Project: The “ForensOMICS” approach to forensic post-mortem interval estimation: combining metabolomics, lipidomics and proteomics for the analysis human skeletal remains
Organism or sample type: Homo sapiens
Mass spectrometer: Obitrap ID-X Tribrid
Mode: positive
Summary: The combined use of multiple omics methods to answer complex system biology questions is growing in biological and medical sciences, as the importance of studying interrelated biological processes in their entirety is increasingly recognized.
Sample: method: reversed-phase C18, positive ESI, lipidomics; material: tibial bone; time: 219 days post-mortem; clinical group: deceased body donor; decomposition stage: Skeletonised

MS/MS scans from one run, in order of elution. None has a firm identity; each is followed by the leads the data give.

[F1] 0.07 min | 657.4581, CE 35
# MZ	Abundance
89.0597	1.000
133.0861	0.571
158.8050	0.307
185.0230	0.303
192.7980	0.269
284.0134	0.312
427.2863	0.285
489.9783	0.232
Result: Best ion formula, uncertain: C36H65O10+. Estimated probability 0.71.

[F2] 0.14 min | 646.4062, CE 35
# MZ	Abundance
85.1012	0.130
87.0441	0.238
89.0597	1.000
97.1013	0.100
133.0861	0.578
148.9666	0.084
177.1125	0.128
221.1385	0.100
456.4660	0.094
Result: Fragments with one fitting formula: 97.1013 C7H13+, 89.0597 C4H9O2+, 87.0441 C4H7O2+, 85.1012 C6H13+. Often a marker: 89.0597 (polyethylene glycol unit); isomers are possible. No confident formula. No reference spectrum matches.

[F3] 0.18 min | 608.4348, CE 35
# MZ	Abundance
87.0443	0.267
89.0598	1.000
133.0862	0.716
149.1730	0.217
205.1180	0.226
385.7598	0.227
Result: Fragments with one fitting formula: 89.0598 C4H9O2+, 87.0443 C4H7O2+. Often a marker: 89.0598 (polyethylene glycol unit); isomers are possible. No confident formula. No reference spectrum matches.

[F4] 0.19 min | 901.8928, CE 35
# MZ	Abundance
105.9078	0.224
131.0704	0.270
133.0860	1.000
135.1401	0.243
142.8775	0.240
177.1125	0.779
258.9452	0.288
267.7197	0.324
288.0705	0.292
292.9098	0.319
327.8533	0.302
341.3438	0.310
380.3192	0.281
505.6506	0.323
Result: Fragments with one fitting formula: 131.0704 C6H11O3+. No confident formula. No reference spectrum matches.

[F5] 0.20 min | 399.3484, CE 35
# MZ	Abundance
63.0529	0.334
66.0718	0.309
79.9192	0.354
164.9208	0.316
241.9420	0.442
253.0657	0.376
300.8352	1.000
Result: Best ion formula, uncertain: C24H47O4+. A better scan would help confirm this. Much of the strong signal is not assigned to this ion.

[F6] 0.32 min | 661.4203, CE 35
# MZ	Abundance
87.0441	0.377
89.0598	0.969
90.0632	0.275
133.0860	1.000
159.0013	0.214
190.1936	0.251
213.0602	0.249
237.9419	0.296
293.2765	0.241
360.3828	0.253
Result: Fragments with one fitting formula: 89.0598 C4H9O2+, 87.0441 C4H7O2+. Often a marker: 89.0598 (polyethylene glycol unit); isomers are possible. No confident formula. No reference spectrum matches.

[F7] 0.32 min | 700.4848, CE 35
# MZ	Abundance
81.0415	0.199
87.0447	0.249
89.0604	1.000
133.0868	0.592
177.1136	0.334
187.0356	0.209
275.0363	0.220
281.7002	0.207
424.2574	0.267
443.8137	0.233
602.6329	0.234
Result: Fragments with one fitting formula: 89.0604 C4H9O2+, 87.0447 C4H7O2+. Often a marker: 89.0604 (polyethylene glycol unit); isomers are possible. No confident formula. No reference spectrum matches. The spectrum may be mixed.

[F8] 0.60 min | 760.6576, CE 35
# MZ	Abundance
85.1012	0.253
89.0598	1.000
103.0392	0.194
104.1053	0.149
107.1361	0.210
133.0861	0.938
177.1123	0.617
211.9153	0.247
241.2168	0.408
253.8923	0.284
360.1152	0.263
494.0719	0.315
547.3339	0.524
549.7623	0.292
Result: Fragments with one fitting formula: 103.0392 C4H7O3+, 89.0598 C4H9O2+, 85.1012 C6H13+. Often a marker: 89.0598 (polyethylene glycol unit); isomers are possible. No confident formula. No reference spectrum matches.

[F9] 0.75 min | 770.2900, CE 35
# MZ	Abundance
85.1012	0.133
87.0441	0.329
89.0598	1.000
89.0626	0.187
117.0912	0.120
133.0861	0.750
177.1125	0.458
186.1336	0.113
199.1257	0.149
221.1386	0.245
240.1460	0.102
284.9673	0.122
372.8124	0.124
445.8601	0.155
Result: Fragments with one fitting formula: 117.0912 C6H13O2+, 89.0598 C4H9O2+, 87.0441 C4H7O2+, 85.1012 C6H13+. Often a marker: 89.0598 (polyethylene glycol unit); isomers are possible. No confident formula. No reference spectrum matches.

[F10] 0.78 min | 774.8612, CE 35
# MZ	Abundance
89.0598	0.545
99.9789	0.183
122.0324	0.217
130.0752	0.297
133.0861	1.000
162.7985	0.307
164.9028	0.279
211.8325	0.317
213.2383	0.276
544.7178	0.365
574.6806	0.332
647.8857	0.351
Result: Fragments with one fitting formula: 89.0598 C4H9O2+. Often a marker: 89.0598 (polyethylene glycol unit); isomers are possible. No confident formula. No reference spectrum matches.

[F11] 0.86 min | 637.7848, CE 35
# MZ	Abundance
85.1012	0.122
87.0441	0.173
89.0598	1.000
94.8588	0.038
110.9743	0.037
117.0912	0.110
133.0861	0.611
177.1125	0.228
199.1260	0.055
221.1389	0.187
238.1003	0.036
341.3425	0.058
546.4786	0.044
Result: Fragments with one fitting formula: 117.0912 C6H13O2+, 89.0598 C4H9O2+, 87.0441 C4H7O2+, 85.1012 C6H13+. Often a marker: 89.0598 (polyethylene glycol unit); isomers are possible. No confident formula. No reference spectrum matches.

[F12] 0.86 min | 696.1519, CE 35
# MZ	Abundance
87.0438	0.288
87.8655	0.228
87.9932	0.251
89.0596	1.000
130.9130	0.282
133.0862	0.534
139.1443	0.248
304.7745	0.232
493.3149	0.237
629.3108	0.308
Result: Fragments with one fitting formula: 89.0596 C4H9O2+, 87.0438 C4H7O2+. Often a marker: 89.0596 (polyethylene glycol unit); isomers are possible. No confident formula. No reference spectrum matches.

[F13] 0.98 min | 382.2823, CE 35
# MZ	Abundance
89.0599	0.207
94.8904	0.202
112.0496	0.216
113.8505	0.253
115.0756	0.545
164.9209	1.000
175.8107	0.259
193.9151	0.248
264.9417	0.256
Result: Fragments with one fitting formula: 115.0756 C6H11O2+, 89.0599 C4H9O2+. Often a marker: 89.0599 (polyethylene glycol unit); isomers are possible. No confident formula. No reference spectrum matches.

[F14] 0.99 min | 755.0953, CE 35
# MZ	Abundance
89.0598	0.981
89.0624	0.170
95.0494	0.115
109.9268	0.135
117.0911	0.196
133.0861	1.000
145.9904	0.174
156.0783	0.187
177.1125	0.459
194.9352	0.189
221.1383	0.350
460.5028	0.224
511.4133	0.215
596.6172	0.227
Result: Fragments with one fitting formula: 117.0911 C6H13O2+, 95.0494 C6H7O+, 89.0598 C4H9O2+. Often a marker: 89.0598 (polyethylene glycol unit); isomers are possible. No confident formula. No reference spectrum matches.

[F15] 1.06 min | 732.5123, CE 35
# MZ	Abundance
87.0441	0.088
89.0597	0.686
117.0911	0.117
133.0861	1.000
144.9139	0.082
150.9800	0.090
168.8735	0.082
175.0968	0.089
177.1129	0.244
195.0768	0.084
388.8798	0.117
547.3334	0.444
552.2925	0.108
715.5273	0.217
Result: Fragments with one fitting formula: 117.0911 C6H13O2+, 89.0597 C4H9O2+, 87.0441 C4H7O2+. Often a marker: 89.0597 (polyethylene glycol unit); isomers are possible. No confident formula. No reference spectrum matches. The spectrum may be mixed.

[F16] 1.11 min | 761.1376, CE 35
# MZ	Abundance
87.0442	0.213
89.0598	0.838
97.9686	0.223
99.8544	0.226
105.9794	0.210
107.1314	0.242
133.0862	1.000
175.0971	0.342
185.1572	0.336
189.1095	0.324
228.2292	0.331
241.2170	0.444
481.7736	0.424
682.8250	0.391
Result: Fragments with one fitting formula: 89.0598 C4H9O2+, 87.0442 C4H7O2+. Often a marker: 89.0598 (polyethylene glycol unit); isomers are possible. No confident formula. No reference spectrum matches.

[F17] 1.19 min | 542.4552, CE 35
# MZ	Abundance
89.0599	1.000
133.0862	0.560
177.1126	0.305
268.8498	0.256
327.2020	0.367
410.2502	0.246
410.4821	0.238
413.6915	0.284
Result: Fragments with one fitting formula: 89.0599 C4H9O2+. Often a marker: 89.0599 (polyethylene glycol unit); isomers are possible. No confident formula. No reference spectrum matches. The spectrum may be mixed.

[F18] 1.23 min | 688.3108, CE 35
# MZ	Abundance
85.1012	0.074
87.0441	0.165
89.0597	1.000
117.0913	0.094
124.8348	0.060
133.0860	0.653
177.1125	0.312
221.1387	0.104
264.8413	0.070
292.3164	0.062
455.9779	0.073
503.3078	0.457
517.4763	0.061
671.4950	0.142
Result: Fragments with one fitting formula: 117.0913 C6H13O2+, 89.0597 C4H9O2+, 87.0441 C4H7O2+, 85.1012 C6H13+. Often a marker: 89.0597 (polyethylene glycol unit); isomers are possible. Candidate ion formulas, none certain: C32H51NO13P+ 0.66; C37H47NNaO10+ 0.19; C34H51KNO11+ 0.11. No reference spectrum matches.

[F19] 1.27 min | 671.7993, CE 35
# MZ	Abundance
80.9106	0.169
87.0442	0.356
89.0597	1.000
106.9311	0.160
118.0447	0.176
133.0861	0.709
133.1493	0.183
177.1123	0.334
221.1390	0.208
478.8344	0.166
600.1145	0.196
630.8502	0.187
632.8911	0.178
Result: Fragments with one fitting formula: 89.0597 C4H9O2+, 87.0442 C4H7O2+. Often a marker: 89.0597 (polyethylene glycol unit); isomers are possible. No confident formula. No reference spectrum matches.

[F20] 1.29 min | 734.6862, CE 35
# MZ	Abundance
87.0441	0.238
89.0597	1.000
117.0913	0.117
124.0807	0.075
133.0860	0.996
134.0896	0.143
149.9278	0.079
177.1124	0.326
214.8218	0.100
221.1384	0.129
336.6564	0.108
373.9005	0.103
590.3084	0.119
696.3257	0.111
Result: Fragments with one fitting formula: 117.0913 C6H13O2+, 89.0597 C4H9O2+, 87.0441 C4H7O2+. Often a marker: 89.0597 (polyethylene glycol unit); isomers are possible. No confident formula. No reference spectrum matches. The spectrum may be mixed.

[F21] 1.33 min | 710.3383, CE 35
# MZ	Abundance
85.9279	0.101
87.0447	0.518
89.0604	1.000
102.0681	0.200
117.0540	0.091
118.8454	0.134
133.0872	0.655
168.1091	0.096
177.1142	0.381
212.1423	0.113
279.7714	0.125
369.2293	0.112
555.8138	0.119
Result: Fragments with one fitting formula: 89.0604 C4H9O2+, 87.0447 C4H7O2+. Often a marker: 89.0604 (polyethylene glycol unit); isomers are possible. No confident formula. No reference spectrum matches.

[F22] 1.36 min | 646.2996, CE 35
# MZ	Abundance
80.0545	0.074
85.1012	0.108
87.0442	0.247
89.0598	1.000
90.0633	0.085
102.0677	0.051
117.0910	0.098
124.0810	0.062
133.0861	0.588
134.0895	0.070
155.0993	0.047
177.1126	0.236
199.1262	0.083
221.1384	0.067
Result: Fragments with one fitting formula: 117.0910 C6H13O2+, 89.0598 C4H9O2+, 87.0442 C4H7O2+, 85.1012 C6H13+. Often a marker: 89.0598 (polyethylene glycol unit); isomers are possible. No confident formula. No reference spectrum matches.

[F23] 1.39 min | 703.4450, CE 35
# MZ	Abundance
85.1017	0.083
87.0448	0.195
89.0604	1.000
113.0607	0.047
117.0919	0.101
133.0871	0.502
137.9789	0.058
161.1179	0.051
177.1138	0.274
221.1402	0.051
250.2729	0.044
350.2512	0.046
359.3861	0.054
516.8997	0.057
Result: Fragments with one fitting formula: 161.1179 C8H17O3+, 85.1017 C6H13+. No confident formula. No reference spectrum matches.

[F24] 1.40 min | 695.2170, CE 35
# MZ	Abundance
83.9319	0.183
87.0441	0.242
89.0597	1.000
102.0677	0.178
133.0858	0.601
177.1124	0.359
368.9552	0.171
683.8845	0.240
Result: Fragments with one fitting formula: 89.0597 C4H9O2+, 87.0441 C4H7O2+. Often a marker: 89.0597 (polyethylene glycol unit); isomers are possible. Candidate ion formulas, none certain: C30H40NaO17+ 0.76. If right, neutral C30H40O17, [M+Na]+. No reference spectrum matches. The spectrum may be mixed.

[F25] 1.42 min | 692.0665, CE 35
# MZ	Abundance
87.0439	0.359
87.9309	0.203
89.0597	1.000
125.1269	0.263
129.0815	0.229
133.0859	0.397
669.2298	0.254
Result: Fragments with one fitting formula: 89.0597 C4H9O2+, 87.0439 C4H7O2+. Often a marker: 89.0597 (polyethylene glycol unit); isomers are possible. No confident formula. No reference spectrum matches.

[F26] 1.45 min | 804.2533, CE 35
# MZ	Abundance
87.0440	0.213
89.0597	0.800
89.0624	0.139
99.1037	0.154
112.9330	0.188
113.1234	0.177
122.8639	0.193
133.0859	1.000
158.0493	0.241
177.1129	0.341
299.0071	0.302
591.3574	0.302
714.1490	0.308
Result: Fragments with one fitting formula: 89.0597 C4H9O2+, 87.0440 C4H7O2+. Often a marker: 89.0597 (polyethylene glycol unit); isomers are possible. No confident formula. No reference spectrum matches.

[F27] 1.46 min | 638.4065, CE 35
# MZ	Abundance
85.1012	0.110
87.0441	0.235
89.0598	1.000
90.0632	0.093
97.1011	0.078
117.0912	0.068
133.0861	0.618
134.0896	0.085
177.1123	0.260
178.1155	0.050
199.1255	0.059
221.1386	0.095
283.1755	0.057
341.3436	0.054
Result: Fragments with one fitting formula: 117.0912 C6H13O2+, 97.1011 C7H13+, 89.0598 C4H9O2+, 87.0441 C4H7O2+, 85.1012 C6H13+. Often a marker: 89.0598 (polyethylene glycol unit); isomers are possible. Candidate ion formulas, none certain: C31H61NO10P+ 0.09. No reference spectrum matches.

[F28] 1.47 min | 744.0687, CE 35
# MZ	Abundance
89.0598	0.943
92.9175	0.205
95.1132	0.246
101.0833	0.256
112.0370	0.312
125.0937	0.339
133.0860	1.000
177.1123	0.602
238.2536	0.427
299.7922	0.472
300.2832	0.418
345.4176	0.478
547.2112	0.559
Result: Fragments with one fitting formula: 89.0598 C4H9O2+. Often a marker: 89.0598 (polyethylene glycol unit); isomers are possible. No confident formula. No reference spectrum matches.

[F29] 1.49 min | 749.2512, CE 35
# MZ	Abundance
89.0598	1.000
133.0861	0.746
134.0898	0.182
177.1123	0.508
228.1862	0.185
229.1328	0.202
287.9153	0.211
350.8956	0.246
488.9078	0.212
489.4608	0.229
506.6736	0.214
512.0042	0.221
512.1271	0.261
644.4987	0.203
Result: Fragments with one fitting formula: 89.0598 C4H9O2+. Often a marker: 89.0598 (polyethylene glycol unit); isomers are possible. No confident formula. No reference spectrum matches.
